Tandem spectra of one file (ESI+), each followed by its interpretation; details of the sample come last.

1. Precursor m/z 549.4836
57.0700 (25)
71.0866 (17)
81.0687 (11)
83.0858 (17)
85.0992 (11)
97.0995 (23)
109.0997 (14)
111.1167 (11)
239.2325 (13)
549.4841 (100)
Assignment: Ion formula probably C35H65O4+. RT 2222 s.

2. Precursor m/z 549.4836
55.0538 (84) [C4H7+]
57.0702 (61) [C4H9+]
67.0533 (52) [C5H7+]
69.0695 (92) [C5H9+]
71.0844 (100) [C5H11+]
81.0693 (94) [C6H9+]
83.0848 (76) [C6H11+]
97.0990 (58)
109.0999 (47) [C8H13+]
135.1134 (39)
Assignment: Ion formula probably C35H65O4+. Estimated probability 0.57. RT 2222 s.

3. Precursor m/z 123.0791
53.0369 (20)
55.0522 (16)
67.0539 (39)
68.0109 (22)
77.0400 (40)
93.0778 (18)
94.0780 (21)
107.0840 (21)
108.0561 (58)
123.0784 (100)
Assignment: C8H11O+; most likely C8H10O as [M+H]+. No structure assigned. RT 2226 s.

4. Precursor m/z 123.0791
51.0204 (23)
75.8832 (5)
107.0488 (100) [C7H7O+ (CH4 lost)]
107.1044 (8)
107.1171 (3)
Assignment: C8H11O+; most likely C8H10O as [M+H]+. No structure assigned. Estimated probability 0.81. RT 2226 s.
Structure candidates for C8H10O [M+H]+, most likely first: 2-Ethylphenol, CCc1ccccc1O: 25% | 3,4-Xylenol, Cc1ccc(O)cc1C: 9% | 2-Phenylethanol, OCCc1ccccc1: 8% | other: 58%

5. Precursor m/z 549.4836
83.0851 (19) [C6H11+]
84.0894 (8)
85.0998 (12) [C6H13+]
95.0868 (8)
97.0637 (11) [C6H9O+]
109.1003 (9) [C8H13+]
115.0738 (11) [C6H11O2+]
123.1157 (8) [C9H15+]
135.1151 (8) [C10H15+]
549.4825 (100) [C35H65O4+ (precursor)]
Assignment: Ion formula probably C35H65O4+. RT 2230 s.

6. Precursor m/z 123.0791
51.0216 (28) [C4H3+ (C4H8O lost)]
56.0473 (28)
65.0395 (27)
67.0529 (95) [C5H7+ (C3H4O lost)]
79.0552 (76)
82.0406 (27)
91.0527 (15) [C7H7+ (CH4O lost)]
93.0670 (12)
95.0854 (56) [C7H11+ (CO lost)]
123.0790 (100) [C8H11O+ (precursor)]
Assignment: C8H11O+; most likely C8H10O as [M+H]+. No structure assigned. Estimated probability 0.71. RT 2234 s.
Structure candidates for C8H10O [M+H]+, most likely first: 5-cyclopropylpent-2-en-4-yn-1-ol, OCC=CC#CC1CC1: 9% | cyclohepta-2,4-diene-1-carbaldehyde, O=CC1C=CC=CCC1: 3% | other: 88%

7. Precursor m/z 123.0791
53.0360 (54)
54.0548 (10)
55.0535 (76) [C4H7+ (C4H4O lost)]
63.0216 (74) [C5H3+ (C3H8O lost)]
65.0385 (73) [C5H5+ (C3H6O lost)]
75.9374 (14)
77.0384 (100) [C6H5+ (C2H6O lost)]
95.0458 (48)
107.0490 (73) [C7H7O+ (CH4 lost)]
107.0931 (8)
Assignment: C8H11O+; most likely C8H10O as [M+H]+. No structure assigned. Estimated probability 0.85. RT 2234 s.
Structure candidates for C8H10O [M+H]+, most likely first: 4-Ethylphenol, CCc1ccc(O)cc1: 29% | 4-Methylanisole, COc1ccc(C)cc1: 7% | Ethyl phenyl ether, CCOc1ccccc1: 4% | other: 60%

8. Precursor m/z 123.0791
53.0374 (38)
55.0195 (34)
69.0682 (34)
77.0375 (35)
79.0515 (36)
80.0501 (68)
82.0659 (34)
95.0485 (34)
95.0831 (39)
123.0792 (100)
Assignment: Ion formula probably C8H11O+. Some main peaks are unassigned, so the spectrum may be mixed. RT 2238 s.

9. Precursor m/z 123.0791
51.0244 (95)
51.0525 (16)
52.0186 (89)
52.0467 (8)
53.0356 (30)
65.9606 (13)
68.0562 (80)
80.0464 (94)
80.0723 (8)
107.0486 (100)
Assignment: The ion is C8H11O+. This scan alone may not settle the call. Some main peaks are unassigned, so the spectrum may be mixed. RT 2238 s.

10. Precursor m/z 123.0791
55.0536 (61) [C4H7+ (C4H4O lost)]
65.0375 (25) [C5H5+ (C3H6O lost)]
67.0402 (10)
67.0536 (75) [C5H7+ (C3H4O lost)]
77.0376 (25) [C6H5+ (C2H6O lost)]
79.0537 (100) [C6H7+ (C2H4O lost)]
80.0488 (25)
83.0610 (25)
108.0543 (33)
123.0781 (28) [C8H11O+ (precursor)]
Assignment: Ion formula probably C8H11O+. Estimated probability 0.90. RT 2242 s.

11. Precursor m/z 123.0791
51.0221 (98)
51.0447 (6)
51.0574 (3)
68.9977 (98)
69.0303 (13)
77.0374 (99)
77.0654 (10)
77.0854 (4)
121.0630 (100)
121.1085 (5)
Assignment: C8H11O+; most likely C8H10O as [M+H]+. No structure assigned. Some main peaks are unassigned, so the spectrum may be mixed. RT 2242 s.

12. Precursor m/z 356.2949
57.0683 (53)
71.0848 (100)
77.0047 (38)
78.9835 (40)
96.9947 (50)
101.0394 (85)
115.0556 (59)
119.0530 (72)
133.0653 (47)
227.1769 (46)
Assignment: Low-mass fragments fit 71.0848 C5H11+. RT 2246 s.

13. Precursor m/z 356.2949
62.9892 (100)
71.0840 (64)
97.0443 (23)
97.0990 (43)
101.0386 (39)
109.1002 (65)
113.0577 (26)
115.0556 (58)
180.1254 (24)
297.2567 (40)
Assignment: Candidate ion formulas, none certain: C21H42NOS+ (score 0.51, explains 61%). Top candidate: [M+H]+ of C21H41NOS. If C21H42NOS+: fragments: 297.2567 C19H37S+, 115.0556 C6H11S+, 109.1002 C8H13+, 71.0840 C5H11+, 62.9892 CH3OS+. RT 2250 s.

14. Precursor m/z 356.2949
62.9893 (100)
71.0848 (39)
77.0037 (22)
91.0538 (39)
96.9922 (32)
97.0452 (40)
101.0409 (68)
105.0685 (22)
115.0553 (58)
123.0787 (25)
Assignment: Low-mass fragments fit 105.0685 C8H9+, 91.0538 C7H7+, 71.0848 C5H11+. RT 2251 s.

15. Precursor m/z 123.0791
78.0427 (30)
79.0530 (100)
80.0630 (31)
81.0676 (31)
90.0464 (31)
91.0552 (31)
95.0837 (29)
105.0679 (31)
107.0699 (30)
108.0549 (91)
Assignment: Losses from the precursor: H2O to 105.0679, CO to 95.0837, C2H2O to 81.0676. Low-mass fragments fit 79.0530 C6H7+. RT 2259 s.

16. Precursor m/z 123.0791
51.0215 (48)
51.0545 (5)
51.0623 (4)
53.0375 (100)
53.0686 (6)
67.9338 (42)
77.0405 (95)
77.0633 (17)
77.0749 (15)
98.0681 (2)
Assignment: The ion is C8H11O+. This scan alone may not settle the call. RT 2259 s.

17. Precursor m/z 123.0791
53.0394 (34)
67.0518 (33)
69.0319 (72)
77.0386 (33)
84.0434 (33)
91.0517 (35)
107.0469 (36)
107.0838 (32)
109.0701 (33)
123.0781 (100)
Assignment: Ion formula probably C8H11O+. This scan alone may not settle the call. RT 2263 s.

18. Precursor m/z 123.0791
55.0525 (80)
61.0505 (9)
77.0388 (100) [C6H5+ (C2H6O lost)]
77.0748 (9)
79.0542 (84) [C6H7+ (C2H4O lost)]
90.9906 (6)
91.0540 (82) [C7H7+ (CH4O lost)]
91.0958 (5)
98.1025 (5)
107.0646 (68)
Assignment: C8H11O+; most likely C8H10O as [M+H]+. No structure assigned. Estimated probability 0.88. RT 2263 s.
Structure candidates for C8H10O [M+H]+, most likely first: 2-Methylanisole, COc1ccccc1C: 39% | other: 61%

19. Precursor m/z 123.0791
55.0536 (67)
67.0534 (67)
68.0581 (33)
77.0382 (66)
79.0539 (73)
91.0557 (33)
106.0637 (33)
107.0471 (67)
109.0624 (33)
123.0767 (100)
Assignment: Losses from the precursor: C2H6O to 77.0382. Low-mass fragments fit 79.0539 C6H7+, 77.0382 C6H5+, 67.0534 C5H7+, 55.0536 C4H7+. Candidate ion formulas, none certain: C8H11O+ (score 0.30, explains 36%). RT 2266 s.

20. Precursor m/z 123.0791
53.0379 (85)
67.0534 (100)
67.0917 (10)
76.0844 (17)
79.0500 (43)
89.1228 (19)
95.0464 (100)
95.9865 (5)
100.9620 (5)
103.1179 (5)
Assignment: C8H11O+; most likely C8H10O as [M+H]+. No structure assigned. Some main peaks are unassigned, so the spectrum may be mixed. RT 2267 s.

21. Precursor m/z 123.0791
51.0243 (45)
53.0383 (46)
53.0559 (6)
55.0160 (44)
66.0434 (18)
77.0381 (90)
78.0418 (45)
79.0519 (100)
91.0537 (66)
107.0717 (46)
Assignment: The ion is C8H11O+. Some main peaks are unassigned, so the spectrum may be mixed. RT 2271 s.

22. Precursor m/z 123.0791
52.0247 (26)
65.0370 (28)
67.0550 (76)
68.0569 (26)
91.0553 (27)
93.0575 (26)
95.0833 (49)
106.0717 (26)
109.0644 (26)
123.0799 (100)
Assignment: The ion is C8H11O+. RT 2275 s.

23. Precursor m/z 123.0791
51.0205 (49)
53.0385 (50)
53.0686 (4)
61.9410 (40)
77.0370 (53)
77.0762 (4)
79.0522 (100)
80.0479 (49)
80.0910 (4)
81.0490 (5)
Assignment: Ion formula probably C8H11O+. This scan alone may not settle the call. Some main peaks are unassigned, so the spectrum may be mixed. RT 2275 s.

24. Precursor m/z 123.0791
51.0218 (35) [C4H3+ (C4H8O lost)]
67.0527 (34) [C5H7+ (C3H4O lost)]
69.0680 (30)
78.0330 (34)
79.0529 (94) [C6H7+ (C2H4O lost)]
81.0688 (34) [C6H9+ (C2H2O lost)]
83.0573 (21)
95.0845 (35) [C7H11+ (CO lost)]
106.0642 (33)
123.0789 (100) [C8H11O+ (precursor)]
Assignment: Ion formula probably C8H11O+. Estimated probability 0.83. RT 2279 s.
Structure candidates for C8H10O [M+H]+, most likely first: octa-4,6,7-trienal, C=C=CC=CCCC=O: 11% | 3-cyclopent-2-en-1-ylprop-2-enal, O=CC=CC1C=CCC1: 4% | 3-cyclopent-3-en-1-ylidenepropanal, O=CCC=C1CC=CC1: 3% | other: 82%

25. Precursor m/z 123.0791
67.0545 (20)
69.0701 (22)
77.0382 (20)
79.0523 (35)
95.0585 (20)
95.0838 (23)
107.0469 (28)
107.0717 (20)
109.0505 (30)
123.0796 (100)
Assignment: The ion is C8H11O+. RT 2283 s.

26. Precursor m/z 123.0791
55.0170 (51) [C3H3O+ (C5H8 lost)]
55.0535 (52) [C4H7+ (C4H4O lost)]
65.0370 (100) [C5H5+ (C3H6O lost)]
65.0625 (7)
67.0381 (15)
79.0541 (50) [C6H7+ (C2H4O lost)]
79.0820 (26)
80.0483 (54)
83.0102 (16)
84.8668 (18)
Assignment: Ion formula probably C8H11O+. Estimated probability 0.82. RT 2283 s.

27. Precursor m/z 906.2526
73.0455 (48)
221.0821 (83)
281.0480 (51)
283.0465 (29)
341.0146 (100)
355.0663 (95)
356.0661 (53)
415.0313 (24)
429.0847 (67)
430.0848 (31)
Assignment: No confident match or formula. RT 2288 s.

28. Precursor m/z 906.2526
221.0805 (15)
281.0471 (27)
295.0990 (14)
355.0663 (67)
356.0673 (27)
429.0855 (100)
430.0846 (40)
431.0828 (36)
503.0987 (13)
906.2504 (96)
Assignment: Likely siloxane background ion. This scan alone may not settle the call. Estimated probability 0.93. RT 2301 s.

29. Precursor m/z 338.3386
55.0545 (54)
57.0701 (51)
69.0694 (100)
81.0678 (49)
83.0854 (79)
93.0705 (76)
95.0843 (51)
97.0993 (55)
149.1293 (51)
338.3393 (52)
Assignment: The ion is C22H44NO+. Some main peaks are unassigned, so the spectrum may be mixed. RT 2305 s.

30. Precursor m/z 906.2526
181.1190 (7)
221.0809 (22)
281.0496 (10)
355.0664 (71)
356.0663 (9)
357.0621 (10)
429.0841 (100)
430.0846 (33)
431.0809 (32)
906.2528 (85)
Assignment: Likely siloxane background ion. Estimated probability 0.95. RT 2310 s.

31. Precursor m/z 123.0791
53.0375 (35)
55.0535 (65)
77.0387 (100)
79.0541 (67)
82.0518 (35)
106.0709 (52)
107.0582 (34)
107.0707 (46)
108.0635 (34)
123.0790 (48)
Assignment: The ion is C8H11O+. RT 2314 s.

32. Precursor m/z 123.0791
51.0223 (100) [C4H3+ (C4H8O lost)]
51.0524 (4)
55.0171 (49) [C3H3O+ (C5H8 lost)]
55.0481 (4)
72.0989 (18)
78.0325 (51)
78.0697 (2)
78.0912 (2)
79.0537 (50) [C6H7+ (C2H4O lost)]
79.0895 (6)
Assignment: C8H11O+; most likely C8H10O as [M+H]+. No structure assigned. Estimated probability 0.81. RT 2315 s.
Structure candidates for C8H10O [M+H]+, most likely first: 2-Ethylphenol, CCc1ccccc1O: 16% | cyclohepta-1,3,6-trien-1-ylmethanol, OCC1=CC=CCC=C1: 3% | other: 81%

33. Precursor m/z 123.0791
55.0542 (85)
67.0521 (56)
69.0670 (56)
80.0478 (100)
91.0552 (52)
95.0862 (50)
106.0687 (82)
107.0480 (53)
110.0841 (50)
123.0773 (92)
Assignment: Low-mass fragments fit 55.0542 C4H7+. RT 2322 s.

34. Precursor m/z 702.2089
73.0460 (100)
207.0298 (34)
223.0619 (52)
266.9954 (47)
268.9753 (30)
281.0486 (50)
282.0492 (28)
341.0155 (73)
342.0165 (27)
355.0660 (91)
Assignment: Not annotated. RT 2327 s.

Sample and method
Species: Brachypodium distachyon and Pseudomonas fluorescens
MS platform: 6520 Quadrupole Time-of-Flight LC/MS
Study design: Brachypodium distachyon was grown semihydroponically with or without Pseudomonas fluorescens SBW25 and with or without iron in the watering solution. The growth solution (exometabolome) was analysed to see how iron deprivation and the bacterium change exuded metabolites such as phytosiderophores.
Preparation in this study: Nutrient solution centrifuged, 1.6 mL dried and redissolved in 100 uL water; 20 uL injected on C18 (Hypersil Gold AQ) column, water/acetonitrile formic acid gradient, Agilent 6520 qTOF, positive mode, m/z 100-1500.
Run details: material: plant growth solution; strain: Bd21 and SBW25
Dataset: Exometabolome of Brachypodium and rhizosphere Pseudomonas fluorescens with and without Fe
